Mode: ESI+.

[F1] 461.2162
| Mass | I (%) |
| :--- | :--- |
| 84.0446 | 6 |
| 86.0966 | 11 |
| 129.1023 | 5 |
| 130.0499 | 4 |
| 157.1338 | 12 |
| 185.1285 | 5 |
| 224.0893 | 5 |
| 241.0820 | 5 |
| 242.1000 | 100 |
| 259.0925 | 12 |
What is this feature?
Low-mass fragments fit 157.1338 C8H17N2O+, 86.0966 C5H12N+, 84.0446 C4H6NO+. Eluted at 40 s.

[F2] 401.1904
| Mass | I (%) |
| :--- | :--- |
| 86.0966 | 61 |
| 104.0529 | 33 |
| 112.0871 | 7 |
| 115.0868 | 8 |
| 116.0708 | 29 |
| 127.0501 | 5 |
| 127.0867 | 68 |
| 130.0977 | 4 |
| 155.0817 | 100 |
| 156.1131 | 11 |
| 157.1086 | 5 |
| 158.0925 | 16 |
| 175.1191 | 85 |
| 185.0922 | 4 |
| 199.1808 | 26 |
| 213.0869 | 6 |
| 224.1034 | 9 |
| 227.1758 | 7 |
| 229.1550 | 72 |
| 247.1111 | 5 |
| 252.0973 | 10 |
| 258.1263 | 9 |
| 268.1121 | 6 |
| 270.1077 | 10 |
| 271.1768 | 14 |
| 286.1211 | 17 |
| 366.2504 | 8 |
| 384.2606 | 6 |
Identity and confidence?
Low-mass fragments fit 158.0925 C6H12N3O2+, 156.1131 C7H14N3O+, 155.0817 C7H11N2O2+, 127.0867 C6H11N2O+, 116.0708 C5H10NO2+, 115.0868 C5H11N2O+, 112.0871 C5H10N3+, 86.0966 C5H12N+. Commonly read as 86.0966 (leucine or isoleucine immonium), though other structures fit. Eluted at 107 s.

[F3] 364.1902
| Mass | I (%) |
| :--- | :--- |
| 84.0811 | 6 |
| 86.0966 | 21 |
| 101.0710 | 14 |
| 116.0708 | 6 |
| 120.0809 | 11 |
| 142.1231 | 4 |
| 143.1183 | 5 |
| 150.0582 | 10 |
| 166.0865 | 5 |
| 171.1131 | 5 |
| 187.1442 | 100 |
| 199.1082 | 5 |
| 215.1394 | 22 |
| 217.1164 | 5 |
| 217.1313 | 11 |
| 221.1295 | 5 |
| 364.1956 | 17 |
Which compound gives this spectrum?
Tentatively Leu-Thr-Met, CSCCC(NC(=O)C(NC(=O)C(N)CC(C)C)C(C)O)C(=O)O or a related isomer (C15H29N3O5S, [M+H]+). Likely class: Polypeptides. Confidence 0.51. Eluted at 117 s.
Peak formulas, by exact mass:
- 84.0811: C5H10N+
- 86.0966: C5H12N+
- 101.0710: C4H9N2O+
- 116.0708: C5H10NO2+
- 120.0809: C8H10N+
- 142.1231: C8H16NO+
- 143.1183: C7H15N2O+
- 150.0582: C5H12NO2S+
- 166.0865: C9H12NO2+
- 171.1131: C8H15N2O2+
- 187.1442: C9H19N2O2+
- 199.1082: C9H15N2O3+
- 215.1394: C10H19N2O3+
- 221.1295: C12H17N2O2+

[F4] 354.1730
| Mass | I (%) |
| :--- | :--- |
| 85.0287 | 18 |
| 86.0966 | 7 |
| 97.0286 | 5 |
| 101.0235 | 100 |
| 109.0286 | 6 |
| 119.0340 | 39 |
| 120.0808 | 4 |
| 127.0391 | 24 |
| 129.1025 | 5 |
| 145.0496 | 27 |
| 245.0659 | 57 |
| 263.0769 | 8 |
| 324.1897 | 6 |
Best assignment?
Low-mass fragments fit 127.0391 C6H7O3+, 119.0340 C4H7O4+, 109.0286 C6H5O2+, 101.0235 C4H5O3+, 86.0966 C5H12N+, 85.0287 C4H5O2+. Eluted at 149 s.

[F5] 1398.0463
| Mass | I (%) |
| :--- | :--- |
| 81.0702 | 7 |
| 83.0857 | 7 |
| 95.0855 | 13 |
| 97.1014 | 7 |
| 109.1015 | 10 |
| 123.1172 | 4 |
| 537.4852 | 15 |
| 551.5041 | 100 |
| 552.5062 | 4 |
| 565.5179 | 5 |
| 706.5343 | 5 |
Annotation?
Tentative composition C72H149O24+. Another ion of the same compound would help confirm this. Much of the strong signal is not assigned to this ion. Eluted at 337 s.

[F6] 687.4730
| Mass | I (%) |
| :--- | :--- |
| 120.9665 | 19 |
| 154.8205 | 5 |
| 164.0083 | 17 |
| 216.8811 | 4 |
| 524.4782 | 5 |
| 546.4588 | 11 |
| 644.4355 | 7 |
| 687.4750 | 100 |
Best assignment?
Ion formula C46H64NaO3+; adduct and structure open. Another ion of the same compound would help confirm this. Eluted at 364 s.

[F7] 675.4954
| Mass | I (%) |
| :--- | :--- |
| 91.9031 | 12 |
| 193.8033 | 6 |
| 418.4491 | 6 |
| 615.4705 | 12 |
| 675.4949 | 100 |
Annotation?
Tentative composition C37H72O8P+. Another ion of the same compound would help confirm this. Eluted at 457 s.

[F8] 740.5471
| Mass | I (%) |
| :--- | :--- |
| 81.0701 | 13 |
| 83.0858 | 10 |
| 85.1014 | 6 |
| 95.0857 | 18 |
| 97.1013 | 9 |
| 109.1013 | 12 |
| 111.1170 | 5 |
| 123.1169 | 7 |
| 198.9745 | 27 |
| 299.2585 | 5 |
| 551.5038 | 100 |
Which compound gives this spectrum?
Tentative composition C38H79NO10P+. This scan alone may not settle the call. Confidence 0.86. Eluted at 462 s.
Peak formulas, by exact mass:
- 81.0701: C6H9+
- 83.0858: C6H11+
- 85.1014: C6H13+
- 95.0857: C7H11+
- 97.1013: C7H13+
- 109.1013: C8H13+
- 111.1170: C8H15+
- 123.1169: C9H15+
- 299.2585: C18H35O3+
- 551.5038: C35H67O4+

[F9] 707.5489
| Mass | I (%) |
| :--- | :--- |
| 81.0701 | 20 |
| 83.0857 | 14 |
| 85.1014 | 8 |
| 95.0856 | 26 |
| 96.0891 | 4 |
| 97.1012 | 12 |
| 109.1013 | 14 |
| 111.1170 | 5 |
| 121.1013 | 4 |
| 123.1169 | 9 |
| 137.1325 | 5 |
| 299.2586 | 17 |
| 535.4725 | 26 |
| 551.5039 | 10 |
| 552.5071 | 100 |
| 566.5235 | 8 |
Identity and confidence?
Low-mass fragments fit 137.1325 C10H17+, 123.1169 C9H15+, 109.1013 C8H13+, 97.1012 C7H13+, 95.0856 C7H11+, 85.1014 C6H13+, 83.0857 C6H11+, 81.0701 C6H9+. Eluted at 464 s.

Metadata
Organism: Bacillus subtilis
MS platform: Q Exactive
Data set: Bacillus-Fungus interaction IV
